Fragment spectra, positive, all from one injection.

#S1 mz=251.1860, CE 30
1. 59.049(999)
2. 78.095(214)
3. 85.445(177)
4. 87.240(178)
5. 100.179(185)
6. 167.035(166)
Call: Ion formula probably C12H27O5+. (p = 0.90). tR 254 s.
Ranked candidates for C12H26O5 [M+H]+: Tetrapropylene glycol, CC(O)COC(C)COC(C)COC(C)CO, p=0.40; CC(O)COC(C)COCC(C)OCC(C)O, p=0.03; not listed, p=0.57
Annotated peaks: 59.049 C3H7O+

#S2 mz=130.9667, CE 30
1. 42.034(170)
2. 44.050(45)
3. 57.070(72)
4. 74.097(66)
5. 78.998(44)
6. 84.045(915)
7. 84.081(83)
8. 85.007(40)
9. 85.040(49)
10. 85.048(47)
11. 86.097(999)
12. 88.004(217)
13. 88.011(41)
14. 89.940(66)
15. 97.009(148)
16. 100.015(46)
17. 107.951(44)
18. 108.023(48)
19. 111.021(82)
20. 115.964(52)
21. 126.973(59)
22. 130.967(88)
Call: No confident formula. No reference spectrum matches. tR 250 s.

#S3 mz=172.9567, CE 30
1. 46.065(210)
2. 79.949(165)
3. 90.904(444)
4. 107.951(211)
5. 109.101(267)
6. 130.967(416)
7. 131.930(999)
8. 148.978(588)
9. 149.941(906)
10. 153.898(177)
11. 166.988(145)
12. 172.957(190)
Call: Likely inorganic or metal-containing ion. (p = 0.80) The spectrum may be mixed. tR 250 s.

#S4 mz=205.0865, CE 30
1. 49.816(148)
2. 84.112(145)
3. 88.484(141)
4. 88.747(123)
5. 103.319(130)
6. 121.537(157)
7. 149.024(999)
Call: The ion is C12H13O3+. A better scan would help confirm this. (p = 0.98). tR 251 s.
Annotated peaks: 149.024 C8H5O3+

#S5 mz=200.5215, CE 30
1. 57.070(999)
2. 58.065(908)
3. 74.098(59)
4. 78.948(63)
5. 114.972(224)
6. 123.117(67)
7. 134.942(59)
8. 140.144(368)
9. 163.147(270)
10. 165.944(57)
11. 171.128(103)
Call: No confident formula. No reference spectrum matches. The spectrum may be mixed. tR 254 s.

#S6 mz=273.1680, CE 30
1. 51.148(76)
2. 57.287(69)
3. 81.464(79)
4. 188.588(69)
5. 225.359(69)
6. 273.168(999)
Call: Ion formula probably C12H26NaO5+. Another ion of the same compound would help confirm this. tR 252 s.

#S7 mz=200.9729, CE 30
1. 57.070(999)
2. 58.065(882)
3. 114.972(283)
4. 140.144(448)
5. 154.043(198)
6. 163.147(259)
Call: No confident formula. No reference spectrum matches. The spectrum may be mixed. tR 254 s.

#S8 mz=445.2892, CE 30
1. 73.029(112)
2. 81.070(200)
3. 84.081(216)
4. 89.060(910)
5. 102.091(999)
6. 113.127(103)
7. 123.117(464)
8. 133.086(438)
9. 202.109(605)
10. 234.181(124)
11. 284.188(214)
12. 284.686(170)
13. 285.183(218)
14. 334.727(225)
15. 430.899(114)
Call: Low-mass fragments fit 133.086 C6H13O3+, 123.117 C9H15+, 102.091 C5H12NO+, 89.060 C4H9O2+, 84.081 C5H10N+, 81.070 C6H9+, 73.029 C3H5O2+. Possible markers: 133.086 (polyethylene glycol unit), 89.060 (polyethylene glycol unit), 84.081 (lysine or pipecolate immonium). No confident formula. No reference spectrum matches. The spectrum may be mixed. tR 251 s.

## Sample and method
Mass spectrometer: Thermo Orbitrap Exploris 120
Treatment: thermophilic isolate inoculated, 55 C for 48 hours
Material: sterilized milk culture
Method: positive ion mode
Group: thermophile
Strain: isolate DR1
Sample: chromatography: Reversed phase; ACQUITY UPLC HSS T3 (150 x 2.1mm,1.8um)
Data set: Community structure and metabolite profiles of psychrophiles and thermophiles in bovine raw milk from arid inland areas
